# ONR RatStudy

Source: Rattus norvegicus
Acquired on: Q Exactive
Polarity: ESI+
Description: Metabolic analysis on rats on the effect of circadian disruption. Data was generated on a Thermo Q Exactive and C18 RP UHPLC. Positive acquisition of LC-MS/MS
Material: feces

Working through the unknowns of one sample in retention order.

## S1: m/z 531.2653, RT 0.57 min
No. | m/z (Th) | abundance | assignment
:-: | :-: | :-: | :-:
1 | 81.0337 | 5 | C5H5O+
2 | 112.0506 | 12 | C4H6N3O+
3 | 277.1270 | 100 | 
4 | 278.1300 | 12 | 
Which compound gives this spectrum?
Likely formula C11H18N4O3 ([2M+Na]+, ion C22H36N8NaO6+). This ion alone may not settle the call. Confidence 0.76.

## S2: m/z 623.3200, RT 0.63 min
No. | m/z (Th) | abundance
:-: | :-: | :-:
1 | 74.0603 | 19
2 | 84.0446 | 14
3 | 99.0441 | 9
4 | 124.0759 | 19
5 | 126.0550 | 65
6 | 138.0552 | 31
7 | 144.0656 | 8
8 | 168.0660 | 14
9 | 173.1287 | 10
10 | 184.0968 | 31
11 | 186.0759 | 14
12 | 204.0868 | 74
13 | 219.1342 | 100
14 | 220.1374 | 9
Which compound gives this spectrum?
Low-mass fragments fit 168.0660 C8H10NO3+, 144.0656 C6H10NO3+, 84.0446 C4H6NO+, 74.0603 C3H8NO+. No confident formula. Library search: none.

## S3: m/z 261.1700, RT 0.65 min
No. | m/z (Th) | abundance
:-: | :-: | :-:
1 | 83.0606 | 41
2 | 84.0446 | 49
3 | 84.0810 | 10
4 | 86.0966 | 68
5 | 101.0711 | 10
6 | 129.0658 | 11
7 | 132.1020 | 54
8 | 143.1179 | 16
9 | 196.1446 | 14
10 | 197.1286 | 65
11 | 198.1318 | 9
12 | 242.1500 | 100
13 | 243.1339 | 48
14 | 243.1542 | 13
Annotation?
Low-mass fragments fit 101.0711 C4H9N2O+, 86.0966 C5H12N+, 84.0810 C5H10N+, 84.0446 C4H6NO+, 83.0606 C4H7N2+. Commonly read as 86.0966 (leucine or isoleucine immonium), 84.0446 (glutamate or glutamine fragment), though other structures fit. No confident formula. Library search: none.

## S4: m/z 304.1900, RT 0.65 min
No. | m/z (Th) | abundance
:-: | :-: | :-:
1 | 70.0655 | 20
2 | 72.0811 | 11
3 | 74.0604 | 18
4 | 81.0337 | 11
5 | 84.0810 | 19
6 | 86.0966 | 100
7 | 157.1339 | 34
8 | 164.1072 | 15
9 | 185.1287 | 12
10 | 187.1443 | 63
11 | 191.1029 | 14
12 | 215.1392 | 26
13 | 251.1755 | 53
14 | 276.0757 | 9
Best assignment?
Low-mass fragments fit 157.1339 C8H17N2O+, 86.0966 C5H12N+, 84.0810 C5H10N+, 74.0604 C3H8NO+, 72.0811 C4H10N+, 70.0655 C4H8N+. Commonly read as 86.0966 (leucine or isoleucine immonium), 84.0810 (lysine or pipecolate immonium), 70.0655 (proline immonium), though other structures fit. No confident formula. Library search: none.

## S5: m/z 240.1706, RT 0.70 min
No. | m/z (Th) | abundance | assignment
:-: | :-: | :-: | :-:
1 | 70.0655 | 7 | C4H8N+
2 | 72.0812 | 5 | C4H10N+
3 | 84.0810 | 4 | C5H10N+
4 | 85.0762 | 9 | C4H9N2+
5 | 86.0965 | 3 | C5H12N+
6 | 120.0809 | 2 | C8H10N+
7 | 123.0917 | 4 | C7H11N2+
8 | 128.1071 | 6 | C7H14NO+
9 | 129.1023 | 2 | C6H13N2O+
10 | 144.1020 | 3 | C7H14NO2+
11 | 156.1021 | 9 | C8H14NO2+
12 | 222.1395 | 5 | 
13 | 224.0916 | 4 | 
14 | 240.1708 | 100 | C12H22N3O2+ precursor
What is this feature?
Best ion formula, uncertain: C12H22N3O2+. Confidence 0.56.

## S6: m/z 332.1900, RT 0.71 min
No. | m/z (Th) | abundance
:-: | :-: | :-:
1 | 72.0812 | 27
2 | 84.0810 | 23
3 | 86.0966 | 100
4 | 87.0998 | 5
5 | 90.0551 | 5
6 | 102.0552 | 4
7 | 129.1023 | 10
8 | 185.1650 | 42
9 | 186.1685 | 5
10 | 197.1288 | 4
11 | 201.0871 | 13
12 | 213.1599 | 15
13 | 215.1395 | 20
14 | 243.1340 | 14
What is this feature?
Low-mass fragments fit 90.0551 C3H8NO2+, 86.0966 C5H12N+, 84.0810 C5H10N+, 72.0812 C4H10N+. Commonly read as 86.0966 (leucine or isoleucine immonium), 84.0810 (lysine or pipecolate immonium), though other structures fit. No confident formula. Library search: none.

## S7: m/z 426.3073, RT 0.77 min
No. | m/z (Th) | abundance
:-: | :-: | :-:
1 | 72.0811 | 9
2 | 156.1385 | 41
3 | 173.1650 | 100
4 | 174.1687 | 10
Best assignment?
Low-mass fragments fit 72.0811 C4H10N+. No confident formula. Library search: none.

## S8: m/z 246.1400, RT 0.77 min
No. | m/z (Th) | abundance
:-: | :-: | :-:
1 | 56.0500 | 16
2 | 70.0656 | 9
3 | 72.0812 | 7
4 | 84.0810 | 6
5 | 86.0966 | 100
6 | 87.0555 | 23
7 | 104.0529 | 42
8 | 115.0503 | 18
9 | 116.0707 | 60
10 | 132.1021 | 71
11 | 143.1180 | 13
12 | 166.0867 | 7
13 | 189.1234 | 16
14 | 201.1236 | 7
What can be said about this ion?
Low-mass fragments fit 87.0555 C3H7N2O+. No confident formula. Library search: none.

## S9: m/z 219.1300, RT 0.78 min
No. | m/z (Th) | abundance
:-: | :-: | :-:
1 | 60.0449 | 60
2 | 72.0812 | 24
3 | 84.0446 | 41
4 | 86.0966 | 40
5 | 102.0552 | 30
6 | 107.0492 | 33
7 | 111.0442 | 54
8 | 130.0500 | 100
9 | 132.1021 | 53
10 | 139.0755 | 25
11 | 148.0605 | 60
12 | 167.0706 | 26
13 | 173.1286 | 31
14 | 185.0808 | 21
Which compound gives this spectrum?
No confident formula. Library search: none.

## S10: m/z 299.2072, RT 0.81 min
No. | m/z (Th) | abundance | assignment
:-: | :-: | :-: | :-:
1 | 70.0654 | 5 | C4H8N+
2 | 194.1288 | 12 | C10H16N3O+
3 | 195.1129 | 81 | C10H15N2O2+
4 | 196.1163 | 9 | 
5 | 212.1395 | 12 | C10H18N3O2+
6 | 254.1499 | 100 | C12H20N3O3+
7 | 255.1532 | 15 | 
Which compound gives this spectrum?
Best ion formula, uncertain: C14H27N4O3+. Confidence 0.70.

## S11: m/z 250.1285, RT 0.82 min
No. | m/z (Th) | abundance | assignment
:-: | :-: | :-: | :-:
1 | 56.0500 | 40 | C3H6N+
2 | 70.0655 | 85 | C4H8N+
3 | 72.0811 | 100 | C4H10N+
4 | 84.0809 | 48 | C5H10N+
5 | 86.0966 | 98 | C5H12N+
6 | 104.0531 | 44 | 
7 | 116.0707 | 45 | C5H10NO2+
8 | 129.1024 | 47 | 
9 | 152.0473 | 38 | C8H8O3+•
10 | 161.0962 | 79 | 
11 | 179.0701 | 37 | C10H11O3+
12 | 197.0807 | 32 | C10H13O4+
13 | 223.0030 | 52 | 
14 | 232.1180 | 50 | C10H18NO5+
What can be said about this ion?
Best ion formula, uncertain: C10H20NO6+. Confidence 0.57.

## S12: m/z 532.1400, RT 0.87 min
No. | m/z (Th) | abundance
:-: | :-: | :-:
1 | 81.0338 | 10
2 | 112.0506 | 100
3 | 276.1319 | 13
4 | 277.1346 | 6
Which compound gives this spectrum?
Low-mass fragments fit 81.0338 C5H5O+. Tentative formulas, best first: C20H26N3O14+ (score 0.10, explains 94%). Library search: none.

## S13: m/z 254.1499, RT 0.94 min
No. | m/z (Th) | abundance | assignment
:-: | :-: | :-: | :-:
1 | 60.0449 | 23 | C2H6NO+
2 | 70.0655 | 7 | C4H8N+
3 | 84.0811 | 4 | C5H10N+
4 | 120.0809 | 28 | C8H10N+
5 | 166.0864 | 36 | C9H12NO2+
6 | 167.0902 | 5 | 
7 | 167.1180 | 6 | C9H15N2O+
8 | 194.1290 | 12 | C10H16N3O+
9 | 195.1129 | 100 | C10H15N2O2+
10 | 196.1161 | 11 | 
11 | 207.1129 | 9 | C11H15N2O2+
12 | 212.1397 | 11 | C10H18N3O2+
13 | 254.1500 | 43 | C12H20N3O3+ precursor
Best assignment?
Likely formula C12H19N3O3 ([M+H]+, ion C12H20N3O3+). Confidence 0.89.
Candidates for C12H19N3O3 [M+H]+, with the chance of each: CC(=O)NCCCC1NC(=O)C2CCCN2C1=O (in silico): 0.22; something else: 0.78

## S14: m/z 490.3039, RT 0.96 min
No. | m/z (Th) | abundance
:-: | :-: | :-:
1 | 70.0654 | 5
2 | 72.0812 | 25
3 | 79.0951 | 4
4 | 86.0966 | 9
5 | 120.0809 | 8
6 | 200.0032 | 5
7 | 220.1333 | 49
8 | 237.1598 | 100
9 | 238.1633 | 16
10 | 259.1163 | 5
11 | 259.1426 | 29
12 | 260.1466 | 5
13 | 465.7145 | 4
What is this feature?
Low-mass fragments fit 120.0809 C8H10N+, 86.0966 C5H12N+, 72.0812 C4H10N+, 70.0654 C4H8N+. No confident formula. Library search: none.

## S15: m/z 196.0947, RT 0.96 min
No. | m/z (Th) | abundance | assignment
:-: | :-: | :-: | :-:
1 | 70.0655 | 52 | C4H8N+
2 | 84.0810 | 45 | C5H10N+
3 | 86.0968 | 13 | C5H12N+
4 | 89.0598 | 14 | C4H9O2+
5 | 95.0604 | 14 | 
6 | 95.0857 | 12 | C7H11+
7 | 120.0809 | 46 | C8H10N+
8 | 129.1021 | 22 | 
9 | 137.0601 | 14 | C8H9O2+
10 | 149.9617 | 12 | 
11 | 172.9772 | 11 | 
12 | 177.1640 | 17 | 
13 | 178.1221 | 22 | 
14 | 196.0949 | 100 | C8H15NNaO3+ precursor
Which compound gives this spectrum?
Best ion formula, uncertain: C8H15NNaO3+. This spectrum alone may not be enough to confirm it. Confidence 0.76.
Candidates for C8H15NO3 [M+Na]+, with the chance of each: N-acetyl-l-leucine, CC(=O)NC(CC(C)C)C(=O)O: 0.27; N-Acetyl-allo-isoleucine, CCC(C)C(NC(C)=O)C(=O)O: 0.10; something else: 0.63

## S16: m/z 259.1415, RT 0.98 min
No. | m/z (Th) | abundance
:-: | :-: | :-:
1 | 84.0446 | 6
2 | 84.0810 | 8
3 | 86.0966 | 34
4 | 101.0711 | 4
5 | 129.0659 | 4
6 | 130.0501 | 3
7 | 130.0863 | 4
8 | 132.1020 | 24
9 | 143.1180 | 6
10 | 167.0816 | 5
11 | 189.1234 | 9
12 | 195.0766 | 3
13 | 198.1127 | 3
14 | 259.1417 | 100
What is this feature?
Low-mass fragments fit 130.0501 C5H8NO3+, 129.0659 C5H9N2O2+, 101.0711 C4H9N2O+, 86.0966 C5H12N+, 84.0810 C5H10N+, 84.0446 C4H6NO+. Commonly read as 86.0966 (leucine or isoleucine immonium), 84.0810 (lysine or pipecolate immonium), 84.0446 (glutamate or glutamine fragment), though other structures fit. No confident formula. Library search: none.

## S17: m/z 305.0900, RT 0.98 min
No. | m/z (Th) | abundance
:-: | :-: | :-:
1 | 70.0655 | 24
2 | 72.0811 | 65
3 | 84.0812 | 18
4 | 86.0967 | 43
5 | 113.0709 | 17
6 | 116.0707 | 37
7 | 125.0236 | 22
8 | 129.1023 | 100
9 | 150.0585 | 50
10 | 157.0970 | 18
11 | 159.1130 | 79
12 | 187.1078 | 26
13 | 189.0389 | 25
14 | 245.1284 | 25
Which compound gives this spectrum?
Low-mass fragments fit 116.0707 C5H10NO2+, 113.0709 C5H9N2O+, 86.0967 C5H12N+, 84.0812 C5H10N+, 72.0811 C4H10N+, 70.0655 C4H8N+. Commonly read as 86.0967 (leucine or isoleucine immonium), 84.0812 (lysine or pipecolate immonium), 70.0655 (proline immonium), though other structures fit. Tentative formulas, best first: C11H18N2O6P+ (score 0.24, explains 85%). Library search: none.

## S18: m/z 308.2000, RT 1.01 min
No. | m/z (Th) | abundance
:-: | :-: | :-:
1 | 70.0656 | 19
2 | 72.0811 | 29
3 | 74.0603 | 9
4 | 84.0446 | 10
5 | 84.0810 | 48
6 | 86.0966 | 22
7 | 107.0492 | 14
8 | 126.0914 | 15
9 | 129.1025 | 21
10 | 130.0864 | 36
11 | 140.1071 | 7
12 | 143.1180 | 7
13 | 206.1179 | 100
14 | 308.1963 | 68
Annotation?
Low-mass fragments fit 86.0966 C5H12N+, 84.0810 C5H10N+, 84.0446 C4H6NO+, 74.0603 C3H8NO+, 72.0811 C4H10N+, 70.0656 C4H8N+. Commonly read as 86.0966 (leucine or isoleucine immonium), 84.0810 (lysine or pipecolate immonium), 70.0656 (proline immonium), though other structures fit. No confident formula. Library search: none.

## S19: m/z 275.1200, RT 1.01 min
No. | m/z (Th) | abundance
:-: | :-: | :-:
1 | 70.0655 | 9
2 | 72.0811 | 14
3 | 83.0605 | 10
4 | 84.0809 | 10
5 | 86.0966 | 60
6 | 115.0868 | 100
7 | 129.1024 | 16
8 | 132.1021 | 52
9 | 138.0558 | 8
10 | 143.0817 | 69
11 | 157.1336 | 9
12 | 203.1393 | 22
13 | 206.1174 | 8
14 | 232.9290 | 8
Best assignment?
Low-mass fragments fit 138.0558 C7H8NO2+, 115.0868 C5H11N2O+, 86.0966 C5H12N+, 84.0809 C5H10N+, 83.0605 C4H7N2+, 72.0811 C4H10N+, 70.0655 C4H8N+. Commonly read as 86.0966 (leucine or isoleucine immonium), though other structures fit. No confident formula. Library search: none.

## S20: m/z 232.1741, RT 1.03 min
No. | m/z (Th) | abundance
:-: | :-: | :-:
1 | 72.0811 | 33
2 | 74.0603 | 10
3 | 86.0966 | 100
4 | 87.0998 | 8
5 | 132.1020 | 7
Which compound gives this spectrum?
Likely formula C11H22N2O3 ([M+H]+, ion C11H23N2O3+). What was isolated is the M+1 isotope of that ion. Confidence 0.83.

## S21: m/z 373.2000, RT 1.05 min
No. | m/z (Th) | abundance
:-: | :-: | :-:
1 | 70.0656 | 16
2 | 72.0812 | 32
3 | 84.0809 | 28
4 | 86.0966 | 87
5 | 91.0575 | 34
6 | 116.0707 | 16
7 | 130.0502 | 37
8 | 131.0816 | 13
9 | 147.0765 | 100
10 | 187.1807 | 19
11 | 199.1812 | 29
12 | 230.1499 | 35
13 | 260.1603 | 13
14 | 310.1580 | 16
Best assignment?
Low-mass fragments fit 147.0765 C5H11N2O3+, 131.0816 C5H11N2O2+, 130.0502 C5H8NO3+, 116.0707 C5H10NO2+, 86.0966 C5H12N+, 84.0809 C5H10N+, 72.0812 C4H10N+, 70.0656 C4H8N+. Commonly read as 86.0966 (leucine or isoleucine immonium), 84.0809 (lysine or pipecolate immonium), 70.0656 (proline immonium), though other structures fit. No confident formula. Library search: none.

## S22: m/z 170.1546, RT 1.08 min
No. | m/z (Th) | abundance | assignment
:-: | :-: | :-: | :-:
1 | 69.0702 | 49 | C5H9+
2 | 72.0448 | 55 | C3H6NO+
3 | 81.0702 | 37 | C6H9+
4 | 83.0858 | 32 | C6H11+
5 | 86.0965 | 38 | C5H12N+
6 | 88.9527 | 56 | 
7 | 89.0711 | 100 | 
8 | 93.0701 | 47 | C7H9+
9 | 95.0857 | 31 | C7H11+
10 | 107.0857 | 46 | C8H11+
11 | 111.0806 | 60 | C7H11O+
12 | 128.9509 | 41 | 
13 | 146.9615 | 35 | 
14 | 170.1541 | 28 | C10H20NO+ precursor
Identity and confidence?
Likely formula C10H19NO ([M+H]+, ion C10H20NO+). Confidence 0.80.

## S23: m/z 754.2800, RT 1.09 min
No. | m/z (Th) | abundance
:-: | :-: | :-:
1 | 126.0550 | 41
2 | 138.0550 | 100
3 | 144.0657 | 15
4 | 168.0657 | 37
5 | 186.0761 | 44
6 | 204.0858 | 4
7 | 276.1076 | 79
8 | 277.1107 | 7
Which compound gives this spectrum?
Low-mass fragments fit 144.0657 C6H10NO3+. Tentative formulas, best first: C31H48NO20+ (score 0.31, explains 81%). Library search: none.

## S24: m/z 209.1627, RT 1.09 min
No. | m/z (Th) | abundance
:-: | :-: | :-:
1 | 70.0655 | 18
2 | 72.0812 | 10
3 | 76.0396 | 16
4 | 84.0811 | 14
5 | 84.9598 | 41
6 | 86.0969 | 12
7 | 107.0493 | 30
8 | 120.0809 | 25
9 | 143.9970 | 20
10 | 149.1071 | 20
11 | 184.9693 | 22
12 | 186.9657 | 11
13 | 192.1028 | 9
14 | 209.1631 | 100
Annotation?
Composition C10H22N2NaO+; not identified further. This ion alone may not settle the call.

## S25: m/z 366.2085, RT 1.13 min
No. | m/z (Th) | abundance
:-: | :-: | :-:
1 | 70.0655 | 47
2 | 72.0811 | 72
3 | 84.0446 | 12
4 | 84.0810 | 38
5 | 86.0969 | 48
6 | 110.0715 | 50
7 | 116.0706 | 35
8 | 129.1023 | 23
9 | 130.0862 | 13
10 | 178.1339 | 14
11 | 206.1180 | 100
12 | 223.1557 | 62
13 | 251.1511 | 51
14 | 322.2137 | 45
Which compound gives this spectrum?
Low-mass fragments fit 116.0706 C5H10NO2+, 86.0969 C5H12N+, 84.0810 C5H10N+, 84.0446 C4H6NO+, 72.0811 C4H10N+, 70.0655 C4H8N+. Commonly read as 86.0969 (leucine or isoleucine immonium), 84.0810 (lysine or pipecolate immonium), 70.0655 (proline immonium), though other structures fit. No confident formula. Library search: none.

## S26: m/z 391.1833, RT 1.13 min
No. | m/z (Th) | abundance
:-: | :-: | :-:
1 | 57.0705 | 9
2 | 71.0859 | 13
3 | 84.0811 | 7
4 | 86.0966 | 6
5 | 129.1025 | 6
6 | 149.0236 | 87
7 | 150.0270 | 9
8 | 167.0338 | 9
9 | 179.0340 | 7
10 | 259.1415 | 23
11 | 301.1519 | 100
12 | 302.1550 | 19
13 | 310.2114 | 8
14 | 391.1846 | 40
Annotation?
Neutral losses: C5H8O4 to 259.1415. Low-mass fragments fit 86.0966 C5H12N+, 84.0811 C5H10N+, 71.0859 C5H11+, 57.0705 C4H9+. No confident formula. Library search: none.

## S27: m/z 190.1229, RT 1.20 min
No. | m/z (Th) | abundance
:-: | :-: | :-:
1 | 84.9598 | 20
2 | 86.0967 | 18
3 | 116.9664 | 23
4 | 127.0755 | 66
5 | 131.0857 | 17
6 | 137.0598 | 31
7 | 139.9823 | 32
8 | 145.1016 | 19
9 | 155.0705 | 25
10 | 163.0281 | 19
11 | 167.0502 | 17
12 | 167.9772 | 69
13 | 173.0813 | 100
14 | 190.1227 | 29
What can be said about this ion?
Best ion formula, uncertain: C12H16NO+. Much of the strong signal is not assigned to this ion.

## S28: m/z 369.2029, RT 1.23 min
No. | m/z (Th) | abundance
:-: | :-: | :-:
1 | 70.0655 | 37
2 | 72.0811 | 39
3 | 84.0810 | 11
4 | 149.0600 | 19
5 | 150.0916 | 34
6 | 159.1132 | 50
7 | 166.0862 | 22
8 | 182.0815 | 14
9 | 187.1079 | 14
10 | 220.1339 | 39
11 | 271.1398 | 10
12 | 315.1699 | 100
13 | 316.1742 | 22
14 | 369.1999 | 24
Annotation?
Neutral losses: 3 H2O to 315.1699. Low-mass fragments fit 84.0810 C5H10N+, 72.0811 C4H10N+, 70.0655 C4H8N+. Commonly read as 70.0655 (proline immonium), though other structures fit. Tentative formulas, best first: C18H29N2O6+ (score 0.22, explains 94%). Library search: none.

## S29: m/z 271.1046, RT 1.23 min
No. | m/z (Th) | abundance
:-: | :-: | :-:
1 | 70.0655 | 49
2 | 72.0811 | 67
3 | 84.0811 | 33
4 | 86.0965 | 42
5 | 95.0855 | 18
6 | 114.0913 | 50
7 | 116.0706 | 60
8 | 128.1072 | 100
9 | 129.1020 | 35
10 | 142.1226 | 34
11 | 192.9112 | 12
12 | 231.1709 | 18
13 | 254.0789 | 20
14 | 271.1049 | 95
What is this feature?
Neutral losses: NH3 to 254.0789. Tentative formulas, best first: C10H15N4O5+ (score 0.57, explains 78%). The first would be C10H14N4O5 as [M+H]+. Under C10H15N4O5+: fragment formulas: 254.0789 C10H12N3O5+, 129.1020 C6H13N2O+, 128.1072 C7H14NO+, 116.0706 C5H10NO2+, 114.0913 C6H12NO+, 95.0855 C7H11+, 86.0965 C5H12N+, 84.0811 C5H10N+, 72.0811 C4H10N+, 70.0655 C4H8N+. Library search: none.
